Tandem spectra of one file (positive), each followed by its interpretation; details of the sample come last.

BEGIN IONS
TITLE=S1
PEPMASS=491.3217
86.0970 1 C5H12N+
104.1072 2 C5H14NO+
166.0610 3
166.0669 1
184.0738 17 C5H15NO4P+
184.0939 1
264.2676 1 C18H34N+
335.1797 2
375.1099 2
379.1658 4
413.2435 1 C22H38O5P+ (loss of C2H10N2O)
431.1640 2
461.2535 1
474.3561 1
491.3269 100 C24H48N2O6P+ precursor
END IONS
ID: Tentatively the lipid SM 19:2;O2 (C24H47N2O6P, [M+H]+). This scan alone may not settle the call. (p = 0.64). Observed at 1.3 min.

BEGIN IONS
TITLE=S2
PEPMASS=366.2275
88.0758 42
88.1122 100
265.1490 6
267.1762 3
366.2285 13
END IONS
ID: Ranked ion formulas (unconfirmed): C20H32NO5+, score 0.72. If C20H32NO5+: fragment formulas: 88.1122 C5H14N+, 88.0758 C4H10NO+. Observed at 1.2 min.

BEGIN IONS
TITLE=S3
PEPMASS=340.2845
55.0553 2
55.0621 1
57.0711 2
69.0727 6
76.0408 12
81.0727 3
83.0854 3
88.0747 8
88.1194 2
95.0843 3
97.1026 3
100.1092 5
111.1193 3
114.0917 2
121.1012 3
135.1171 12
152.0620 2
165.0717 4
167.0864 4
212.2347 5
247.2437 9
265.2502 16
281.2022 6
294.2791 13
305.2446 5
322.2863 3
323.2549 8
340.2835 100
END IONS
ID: The ion is C20H38NO3+. This scan alone may not settle the call. Observed at 1.3 min.

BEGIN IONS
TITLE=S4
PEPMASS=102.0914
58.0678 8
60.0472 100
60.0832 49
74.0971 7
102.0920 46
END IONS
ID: Best ion formula, uncertain: C5H12NO+. Observed at 1.2 min.

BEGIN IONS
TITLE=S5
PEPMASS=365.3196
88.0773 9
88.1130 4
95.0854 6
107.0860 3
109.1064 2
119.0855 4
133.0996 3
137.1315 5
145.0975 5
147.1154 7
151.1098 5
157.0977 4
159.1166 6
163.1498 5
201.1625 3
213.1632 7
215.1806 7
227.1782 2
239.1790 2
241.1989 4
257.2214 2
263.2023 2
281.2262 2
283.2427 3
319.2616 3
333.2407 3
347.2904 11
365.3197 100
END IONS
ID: Best ion formula, uncertain: C27H41+. Another ion of the same compound would help confirm this. Observed at 1.3 min.

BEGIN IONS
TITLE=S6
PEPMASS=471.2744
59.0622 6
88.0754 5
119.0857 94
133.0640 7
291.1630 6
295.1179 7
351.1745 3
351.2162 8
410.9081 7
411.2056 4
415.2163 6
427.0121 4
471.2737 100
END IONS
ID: By mass alone: 119.0857 C9H11+, 88.0754 C4H10NO+. Observed at 1.3 min.

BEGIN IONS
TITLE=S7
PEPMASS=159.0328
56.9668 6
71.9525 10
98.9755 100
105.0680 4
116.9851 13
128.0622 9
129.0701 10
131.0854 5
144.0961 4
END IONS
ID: Reads as inorganic or metal-containing ion. (p = 0.80). Observed at 1.2 min.

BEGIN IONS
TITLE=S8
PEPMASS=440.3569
57.0738 3
85.1012 6 C6H13+
89.0603 11 C4H9O2+
100.1130 11
133.0841 14
141.1631 3
177.1101 4
229.2167 5 C14H29O2+
239.1472 7 C10H23O6+
273.2359 10
283.1736 16 C12H27O7+
321.2080 4
380.9461 2
408.3166 5
421.9780 3
423.3303 78 C22H47O7+ (loss of NH3)
440.3542 100 C22H50NO7+ precursor
END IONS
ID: [M+NH4]+ of C22H46O7; a weak lead is CCCCCCCCCCOCCOCCOCCOCCOCCOCCO or something close to it. Likely class: Organooxygen compounds. (p = 0.52). Observed at 1.2 min.
Possible structures for C22H46O7 [M+NH4]+ (probability): CCCCCCCCCCOCCOCCOCCOCCOCCOCCO (52%); CCCCCC(CCC)COCCOCCOCCOCCOCCOCCO (4%); CCCCCCCC(C)COCCOCCOCCOCCOCCOCCO (4%); CC(C)CCCCCCCOCCOCCOCCOCCOCCOCCO (3%); none of these (37%)

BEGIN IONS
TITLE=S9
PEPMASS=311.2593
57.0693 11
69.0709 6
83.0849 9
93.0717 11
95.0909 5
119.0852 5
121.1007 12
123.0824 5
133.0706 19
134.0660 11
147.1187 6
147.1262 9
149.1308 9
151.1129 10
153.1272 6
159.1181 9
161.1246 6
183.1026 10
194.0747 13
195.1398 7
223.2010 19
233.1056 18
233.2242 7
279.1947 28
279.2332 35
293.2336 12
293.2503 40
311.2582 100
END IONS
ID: Best ion formula, uncertain: C19H35O3+. Observed at 1.3 min.

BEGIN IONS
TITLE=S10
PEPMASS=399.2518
57.0718 2
85.0284 8 C4H5O2+
101.0952 5 C6H13O+
119.0852 16 C9H11+
120.0898 3
129.0531 2
133.0647 5 C9H9O+
134.0681 5
135.0802 14 C9H11O+
136.0837 7
143.0099 2 C2H8O5P+
144.0984 2
199.0721 21 C6H16O5P+
207.1000 4 C12H15O3+
208.1039 8
209.1070 5
218.1257 2
219.1293 3
256.9632 6
263.1277 4
264.1307 6
265.1335 7
283.1103 2
299.1617 46 C12H28O6P+
338.9677 14
340.2523 3
381.3037 2
399.2499 100 C18H40O7P+ precursor
END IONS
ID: [M+H]+ of C18H39O7P; a weak lead is Tri(butoxyethyl)phosphate, CCCCOCCOP(=O)(OCCOCCCC)OCCOCCCC or something close to it. Likely class: Organic phosphoric acids and derivatives. (p = 0.62). Observed at 1.2 min.
Possible structures for C18H39O7P [M+H]+ (probability): Tri(butoxyethyl)phosphate, CCCCOCCOP(=O)(OCCOCCCC)OCCOCCCC (70%); tris[1-(2-methylpropoxy)ethyl] phosphate, CC(C)COC(C)OP(=O)(OC(C)OCC(C)C)OC(C)OCC(C)C (5%); none of these (25%)

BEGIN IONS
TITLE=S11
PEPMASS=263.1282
55.0557 7
57.0376 2
69.0340 10 C4H5O+
79.0531 3 C6H7+
82.9986 4
83.0492 7 C5H7O+
85.0281 3 C4H5O2+
95.0494 9 C6H7O+
101.0070 2
101.0176 4
104.9930 15
105.0702 5 C8H9+
107.0843 5 C8H11+
117.0714 5
119.0852 27 C9H11+
129.0533 5 C6H9O3+
133.0644 14 C9H9O+
133.1030 5
135.0809 6 C9H11O+
143.0545 6
156.0920 8
157.0992 4
175.1470 2 C13H19+ (loss of C2O4)
203.1119 3
217.1228 3 C14H17O2+ (loss of CH2O2)
245.1845 4
245.2284 3
263.1270 100 C15H19O4+ precursor
END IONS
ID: Likely formula C15H18O4 ([M+H]+, ion C15H19O4+). This scan alone may not settle the call. (p = 0.71). Observed at 1.2 min.

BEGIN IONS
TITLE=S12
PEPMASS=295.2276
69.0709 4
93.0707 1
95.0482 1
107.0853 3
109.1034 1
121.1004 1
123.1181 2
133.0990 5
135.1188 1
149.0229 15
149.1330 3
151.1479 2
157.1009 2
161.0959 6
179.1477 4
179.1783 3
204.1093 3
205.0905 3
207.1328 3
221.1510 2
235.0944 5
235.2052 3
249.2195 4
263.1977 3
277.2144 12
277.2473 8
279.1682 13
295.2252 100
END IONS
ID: Best ion formula, uncertain: C18H31O3+. Observed at 1.3 min.

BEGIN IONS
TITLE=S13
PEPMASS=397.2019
83.0496 2
95.0490 3 C6H7O+
101.0228 7 C4H5O3+
105.0697 2
107.0854 16 C8H11+
111.0436 3 C6H7O2+
113.0589 2
119.0847 31 C9H11+
129.0539 6 C6H9O3+
133.0637 28 C9H9O+
133.1003 5 C10H13+
135.0797 58 C9H11O+
145.1005 7 C11H13+
149.0947 8 C10H13O+
156.0918 2
157.1001 7 C12H13+
161.0946 5
171.1155 6 C13H15+
173.0945 3
199.1099 9
207.1004 50 C12H15O3+
217.1203 4
263.1268 38 C15H19O4+
397.1998 100 C24H29O5+ precursor
END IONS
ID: Best ion formula, uncertain: C24H29O5+. (p = 0.58). Observed at 1.2 min.
Possible structures for C24H30O6 [M+H-H2O]+ (probability): Dimethyldibenzylidene sorbitol, Cc1ccc(C2OC3COC(c4ccc(C)c(C)c4)OC3C(C(O)CO)O2)cc1C (10%); Cc1cc(C)cc(C2OC3COC(c4cc(C)cc(C)c4)OC3C(C(O)CO)O2)c1 (3%); none of these (87%)

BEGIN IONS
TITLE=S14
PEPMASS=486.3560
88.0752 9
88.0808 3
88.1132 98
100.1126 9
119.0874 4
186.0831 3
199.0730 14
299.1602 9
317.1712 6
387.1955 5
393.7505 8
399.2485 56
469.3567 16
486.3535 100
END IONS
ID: By mass alone: 100.1126 C6H14N+, 88.1132 C5H14N+, 88.0752 C4H10NO+. Observed at 1.2 min.

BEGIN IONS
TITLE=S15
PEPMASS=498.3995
89.0607 9 C4H9O2+
133.0860 16 C6H13O3+
177.1122 9 C8H17O4+
184.0727 2
221.1367 3 C10H21O5+
283.1749 5 C12H27O7+
294.2120 1
327.2004 46 C14H31O8+
372.9746 3
390.9772 2
398.2130 2
399.2500 4
438.2421 2
457.1287 2
481.3727 24 C25H53O8+ (loss of NH3)
498.4007 100 C25H56NO8+ precursor
END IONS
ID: Likely formula C25H52O8 ([M+NH4]+, ion C25H56NO8+). Likely class: Organooxygen compounds. (p = 0.97). Observed at 1.3 min.
Possible structures for C25H52O8 [M+NH4]+ (probability): CCCCCCCCCCCOCCOCCOCCOCCOCCOCCOCCO (30%); CCCCCCCCCC(C)OCCOCCOCCOCCOCCOCCOCCO (in silico) (6%); none of these (64%)

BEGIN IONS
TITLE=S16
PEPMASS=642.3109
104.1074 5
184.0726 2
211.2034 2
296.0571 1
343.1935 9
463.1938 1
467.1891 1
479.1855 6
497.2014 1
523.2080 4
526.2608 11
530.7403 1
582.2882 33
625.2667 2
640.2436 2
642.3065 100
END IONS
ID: Mass differences fit C2H4O2 to 582.2882. By mass alone: 104.1074 C5H14NO+. Often a marker: 104.1074 (choline); isomers are possible. Observed at 1.3 min.

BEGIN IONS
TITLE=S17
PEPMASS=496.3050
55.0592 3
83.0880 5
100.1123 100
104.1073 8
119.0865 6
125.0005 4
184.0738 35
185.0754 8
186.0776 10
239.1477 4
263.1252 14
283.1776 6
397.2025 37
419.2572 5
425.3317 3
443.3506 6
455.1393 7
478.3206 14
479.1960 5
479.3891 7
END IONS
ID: By mass alone: 119.0865 C9H11+, 104.1073 C5H14NO+, 100.1123 C6H14N+. Observed at 1.2 min.

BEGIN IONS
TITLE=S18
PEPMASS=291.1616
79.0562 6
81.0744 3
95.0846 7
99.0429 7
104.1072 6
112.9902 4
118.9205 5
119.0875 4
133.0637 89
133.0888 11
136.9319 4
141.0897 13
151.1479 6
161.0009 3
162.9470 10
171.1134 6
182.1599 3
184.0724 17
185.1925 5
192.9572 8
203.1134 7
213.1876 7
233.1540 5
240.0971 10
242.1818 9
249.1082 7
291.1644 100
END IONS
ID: By mass alone: 151.1479 C11H19+. Observed at 1.3 min.

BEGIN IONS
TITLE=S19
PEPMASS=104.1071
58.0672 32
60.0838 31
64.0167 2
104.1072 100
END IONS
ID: The ion is C5H14NO+. This scan alone may not settle the call. Observed at 1.2 min.

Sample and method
Organism or sample type: Ovis aries
Treatment: gestational BPA
Material: plasma
Dose: low
Dataset: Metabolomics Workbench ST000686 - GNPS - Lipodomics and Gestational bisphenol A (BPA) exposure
